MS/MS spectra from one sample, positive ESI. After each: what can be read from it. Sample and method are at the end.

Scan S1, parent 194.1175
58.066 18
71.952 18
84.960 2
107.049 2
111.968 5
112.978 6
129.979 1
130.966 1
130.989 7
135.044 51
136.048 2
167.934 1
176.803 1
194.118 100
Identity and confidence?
Ion C11H16NO2+, likely [M]+ of C11H16NO2; structure open. (p = 0.81). tR 4.9 min.
Candidates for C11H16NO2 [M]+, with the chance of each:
  (4-carboxyphenyl)methyl-trimethylazanium, C[N+](C)(C)Cc1ccc(C(=O)O)cc1 0.48
  (3-carboxyphenyl)methyl-trimethylazanium, C[N+](C)(C)Cc1cccc(C(=O)O)c1 0.03
  none of these 0.49
Peaks:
  58.066 C3H8N+
  135.044 C8H7O2+ (C3H9N lost)
  194.118 C11H16NO2+ (precursor)

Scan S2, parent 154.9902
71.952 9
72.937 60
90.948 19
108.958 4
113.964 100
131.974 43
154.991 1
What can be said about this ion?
Likely inorganic or metal-containing ion. (p = 0.80). tR 4.8 min.

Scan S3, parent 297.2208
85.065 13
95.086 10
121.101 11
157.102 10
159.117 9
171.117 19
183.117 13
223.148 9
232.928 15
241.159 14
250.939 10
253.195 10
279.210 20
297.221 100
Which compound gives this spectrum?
Tentative composition C21H29O+. (p = 0.58). tR 4.8 min.
Peaks:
  85.065 C5H9O+
  95.086 C7H11+
  121.101 C9H13+
  157.102 C12H13+
  159.117 C12H15+
  171.117 C13H15+
  183.117 C14H15+
  223.148 C17H19+ (C4H10O lost)
  241.159 C17H21O+ (C4H8 lost)
  253.195 C19H25+ (C2H4O lost)
  279.210 C21H27+ (H2O lost)
  297.221 C21H29O+ (precursor)

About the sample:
Organism or sample type: Rattus
MS platform: Q Exactive
Preparation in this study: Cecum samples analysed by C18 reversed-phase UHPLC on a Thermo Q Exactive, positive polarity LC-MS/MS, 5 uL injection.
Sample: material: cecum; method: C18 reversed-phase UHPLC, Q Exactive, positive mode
Dataset: SEED - Rat Cecum
